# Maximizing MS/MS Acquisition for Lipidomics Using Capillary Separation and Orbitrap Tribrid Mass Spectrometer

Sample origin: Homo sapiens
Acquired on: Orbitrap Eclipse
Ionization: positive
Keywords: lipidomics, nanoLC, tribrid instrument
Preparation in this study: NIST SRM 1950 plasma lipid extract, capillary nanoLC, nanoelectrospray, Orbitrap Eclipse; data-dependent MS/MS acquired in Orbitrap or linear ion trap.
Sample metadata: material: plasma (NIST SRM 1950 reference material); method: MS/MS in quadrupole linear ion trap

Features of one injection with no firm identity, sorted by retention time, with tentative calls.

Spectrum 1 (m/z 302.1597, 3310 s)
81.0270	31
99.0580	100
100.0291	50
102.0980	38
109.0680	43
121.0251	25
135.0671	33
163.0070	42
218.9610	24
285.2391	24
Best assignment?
Composition C14H24NO6+; not identified further. A better scan would help confirm this. Much of the strong signal is not assigned to this ion.

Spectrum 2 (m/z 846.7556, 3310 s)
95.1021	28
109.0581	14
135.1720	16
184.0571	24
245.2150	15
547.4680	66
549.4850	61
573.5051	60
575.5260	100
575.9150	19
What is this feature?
Composition C53H100NO6+; not identified further.

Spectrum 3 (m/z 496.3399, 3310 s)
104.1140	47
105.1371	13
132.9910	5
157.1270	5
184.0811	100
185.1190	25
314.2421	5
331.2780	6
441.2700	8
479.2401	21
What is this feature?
Best ion formula, uncertain: C24H51NO7P+.

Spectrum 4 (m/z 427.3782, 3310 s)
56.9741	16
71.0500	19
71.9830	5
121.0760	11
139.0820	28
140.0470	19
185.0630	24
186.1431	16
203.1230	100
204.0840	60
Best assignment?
Composition C26H51O4+; not identified further. A better scan would help confirm this. Much of the strong signal is not assigned to this ion.

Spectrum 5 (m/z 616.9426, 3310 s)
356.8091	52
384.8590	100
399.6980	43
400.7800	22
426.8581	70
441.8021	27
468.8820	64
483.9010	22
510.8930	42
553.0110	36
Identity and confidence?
Likely inorganic or metal-containing ion.

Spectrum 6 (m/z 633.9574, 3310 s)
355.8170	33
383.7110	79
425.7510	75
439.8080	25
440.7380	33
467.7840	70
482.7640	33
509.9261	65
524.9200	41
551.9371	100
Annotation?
Likely inorganic or metal-containing ion.

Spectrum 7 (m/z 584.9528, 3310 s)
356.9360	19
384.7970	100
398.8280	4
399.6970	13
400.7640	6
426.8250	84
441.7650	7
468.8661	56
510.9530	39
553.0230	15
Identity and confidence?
Likely inorganic or metal-containing ion.

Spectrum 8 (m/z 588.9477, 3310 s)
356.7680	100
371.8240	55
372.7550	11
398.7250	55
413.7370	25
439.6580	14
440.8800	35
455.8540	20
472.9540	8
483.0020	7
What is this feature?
Likely inorganic or metal-containing ion.

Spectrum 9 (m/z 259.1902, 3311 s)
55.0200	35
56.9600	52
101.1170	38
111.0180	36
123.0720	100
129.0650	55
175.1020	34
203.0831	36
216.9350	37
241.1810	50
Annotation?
Unknown.

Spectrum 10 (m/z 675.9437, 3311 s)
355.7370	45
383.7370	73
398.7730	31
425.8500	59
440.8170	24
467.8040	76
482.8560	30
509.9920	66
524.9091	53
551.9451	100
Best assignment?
Likely inorganic or metal-containing ion.

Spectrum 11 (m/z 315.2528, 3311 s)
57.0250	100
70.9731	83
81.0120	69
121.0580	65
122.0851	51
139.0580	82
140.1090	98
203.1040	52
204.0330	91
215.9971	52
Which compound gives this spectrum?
Best ion formula, uncertain: C18H35O4+. Much of the strong signal is not assigned to this ion.

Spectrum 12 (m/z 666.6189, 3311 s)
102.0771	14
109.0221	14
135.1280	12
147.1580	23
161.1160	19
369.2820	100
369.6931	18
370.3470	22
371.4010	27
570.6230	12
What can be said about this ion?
Composition C45H80NO2+; not identified further. A better scan would help confirm this. Much of the strong signal is not assigned to this ion.

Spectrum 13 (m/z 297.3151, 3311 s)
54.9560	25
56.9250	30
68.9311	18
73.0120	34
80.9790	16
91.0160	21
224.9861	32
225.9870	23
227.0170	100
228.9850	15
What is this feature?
No annotation.

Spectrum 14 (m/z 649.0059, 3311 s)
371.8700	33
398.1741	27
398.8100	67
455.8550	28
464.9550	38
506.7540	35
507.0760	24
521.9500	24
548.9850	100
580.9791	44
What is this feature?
Likely inorganic or metal-containing ion.

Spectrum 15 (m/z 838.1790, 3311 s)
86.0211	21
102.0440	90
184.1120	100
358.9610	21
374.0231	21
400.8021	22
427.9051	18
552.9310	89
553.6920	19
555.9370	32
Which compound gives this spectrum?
Not annotated.
